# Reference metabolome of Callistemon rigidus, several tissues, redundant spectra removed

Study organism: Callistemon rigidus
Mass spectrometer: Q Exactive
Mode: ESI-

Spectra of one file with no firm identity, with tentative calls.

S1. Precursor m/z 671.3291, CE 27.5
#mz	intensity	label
59.0139	12	C2H3O2-
109.0660	25	C7H9O-
163.1131	18	C11H15O-
207.1028	63	C12H15O3-
209.1184	100	C12H17O3-
225.1134	31	C12H17O4-
227.1289	12	C12H19O4-
461.2032	11	C21H33O11-
653.3177	13	C33H49O13- loss of H2O
671.3276	22	precursor
Call: Ion C33H51O14-, likely [M-H]- of C33H52O14; structure open.

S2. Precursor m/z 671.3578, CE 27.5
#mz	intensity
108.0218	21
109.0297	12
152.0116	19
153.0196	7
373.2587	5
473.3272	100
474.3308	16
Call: Fragments with one fitting formula: 109.0297 C6H5O2-. Formula candidates: C41H51O8- (score 0.38, explains 94%). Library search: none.

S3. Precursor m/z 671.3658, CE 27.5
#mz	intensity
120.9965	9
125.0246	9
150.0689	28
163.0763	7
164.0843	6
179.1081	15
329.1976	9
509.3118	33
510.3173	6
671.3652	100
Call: Fragments with one fitting formula: 125.0246 C6H5O3-. Formula candidates: C35H51N4O9- (score 0.09, explains 90%). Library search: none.

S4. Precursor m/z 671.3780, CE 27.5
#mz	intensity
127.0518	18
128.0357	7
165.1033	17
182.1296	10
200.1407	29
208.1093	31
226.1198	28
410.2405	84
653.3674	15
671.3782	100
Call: Precursor loses H2O to 653.3674. Formula candidates: C40H49F2N4O3- (score 0.78, explains 100%); C34H51N6O8- (score 0.20, explains 97%). The first would be C40H50F2N4O3 as [M-H]-. Under C40H49F2N4O3-: peaks explained: 653.3674 C40H47F2N4O2-, 410.2405 C25H30F2N3-, 226.1198 C10H16N3O3-, 208.1093 C10H14N3O2-, 200.1407 C9H18N3O2-, 182.1296 C9H16N3O-, 165.1033 C9H13N2O-, 128.0357 C5H6NO3-. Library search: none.

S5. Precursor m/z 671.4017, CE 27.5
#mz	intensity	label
149.0610	8	C9H9O2-
150.0687	49	C9H10O2-•
163.0766	10	C10H11O2-
164.0842	7	C10H12O2-•
179.1080	13	C11H15O2-
329.2327	6	C18H33O5-
448.3192	9	C27H44O5-•
463.3426	13	C28H47O5-
509.3483	33	C29H49O7- loss of C6H10O5
671.4019	100	precursor
Call: Ion C35H59O12-, likely [M-H]- of C35H60O12; structure open.

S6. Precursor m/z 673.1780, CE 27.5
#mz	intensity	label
125.0246	34	C6H5O3-
169.0144	34	C7H5O5-
209.1186	25	C12H17O3-
270.9885	32
298.9833	48
314.0070	58
329.0304	100	C16H9O8-
565.2458	15
641.2634	18
673.1794	55	precursor
Call: Ion formula probably C32H33O16-.

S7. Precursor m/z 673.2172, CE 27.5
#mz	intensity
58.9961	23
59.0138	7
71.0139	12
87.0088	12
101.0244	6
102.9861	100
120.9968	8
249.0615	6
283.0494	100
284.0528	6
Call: Fragments with one fitting formula: 101.0244 C4H5O3-, 87.0088 C3H3O3-, 71.0139 C3H3O2-, 59.0138 C2H3O2-. Formula candidates: C30H41O15S- (score 0.11, explains 91%). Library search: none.

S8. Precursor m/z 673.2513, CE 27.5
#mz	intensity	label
109.0300	10	C6H5O2-
123.0454	42	C7H7O2-
125.0247	14	C6H5O3-
152.0121	11	C7H4O4-•
153.0195	12	C7H5O4-
167.0351	100	C8H7O4-
169.0145	11	C7H5O5-
181.0508	18	C9H9O4-
493.1731	16	C24H29O11- loss of C10H12O3
673.2505	84	precursor
Call: Ion C34H41O14-, likely [M-H]- of C34H42O14; structure open.

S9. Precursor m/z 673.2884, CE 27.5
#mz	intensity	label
122.0614	28	C7H8NO-
152.0718	43	C8H10NO2-
209.1184	27	C12H17O3-
270.9886	26
298.9834	47
314.0071	69
329.0303	100	C16H9O8-
565.2459	38
609.2355	23	C34H33N4O7- loss of C2H8O2
641.2620	51	C35H37N4O8- loss of CH4O
Call: Ion formula probably C36H41N4O9-.

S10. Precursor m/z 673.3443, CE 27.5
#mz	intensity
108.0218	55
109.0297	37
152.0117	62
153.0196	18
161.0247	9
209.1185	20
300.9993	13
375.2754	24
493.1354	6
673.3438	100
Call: Formula candidates: C33H53O14- (score 0.86, explains 91%). Under C33H53O14-: fragments: 375.2754 C20H39O6-, 209.1185 C12H17O3-, 161.0247 C9H5O3-, 153.0196 C7H5O4-, 109.0297 C6H5O2-. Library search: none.

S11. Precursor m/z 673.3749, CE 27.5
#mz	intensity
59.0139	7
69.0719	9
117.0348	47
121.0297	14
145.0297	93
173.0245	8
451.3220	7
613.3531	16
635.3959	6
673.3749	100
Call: Precursor loses C2H4O2 to 613.3531. Formula candidates: C41H53O8- (score 0.67, explains 84%). The first would be C41H54O8 as [M-H]-. Under C41H53O8-: peaks explained: 613.3531 C39H49O6-, 451.3220 C30H43O3-, 145.0297 C9H5O2-, 121.0297 C7H5O2-, 117.0348 C8H5O-, 69.0719 C5H9-, 59.0139 C2H3O2-. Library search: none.

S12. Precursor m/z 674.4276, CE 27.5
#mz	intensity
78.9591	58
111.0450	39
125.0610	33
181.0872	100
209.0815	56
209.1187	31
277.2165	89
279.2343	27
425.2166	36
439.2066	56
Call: Fragments with one fitting formula: 125.0610 C7H9O2-, 111.0450 C6H7O2-. No confident formula. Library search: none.

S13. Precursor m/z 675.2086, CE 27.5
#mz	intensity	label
109.0296	28	C6H5O2-
125.0246	85	C6H5O3-
137.0246	69	C7H5O3-
139.0403	30	C7H7O3-
167.0350	31	C8H7O4-
177.0193	28	C9H5O4-
231.0663	83	C13H11O4-
273.0769	55	C15H13O5-
305.0670	71	C15H13O7-
317.0667	100	C16H13O7-
Call: Ion formula probably C36H35O13-.

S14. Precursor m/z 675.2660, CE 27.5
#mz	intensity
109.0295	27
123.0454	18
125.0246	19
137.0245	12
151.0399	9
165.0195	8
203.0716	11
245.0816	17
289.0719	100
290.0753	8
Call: Formula candidates: C34H43O14- (score 0.84, explains 89%). The first would be C34H44O14 as [M-H]-. Under C34H43O14-: main product ions: 289.0719 C15H13O6-, 245.0816 C14H13O4-, 203.0716 C12H11O3-, 165.0195 C8H5O4-, 151.0399 C8H7O3-, 137.0245 C7H5O3-, 125.0246 C6H5O3-, 123.0454 C7H7O2-, 109.0295 C6H5O2-. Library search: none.

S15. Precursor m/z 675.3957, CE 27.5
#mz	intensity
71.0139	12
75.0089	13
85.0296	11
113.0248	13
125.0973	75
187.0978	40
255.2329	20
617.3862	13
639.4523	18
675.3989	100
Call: Formula candidates: C34H59O13- (score 0.77, explains 82%). Under C34H59O13-: fragments: 255.2329 C16H31O2-, 187.0978 C9H15O4-, 125.0973 C8H13O-, 113.0248 C5H5O3-, 85.0296 C4H5O2-, 75.0089 C2H3O3-, 71.0139 C3H3O2-. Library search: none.
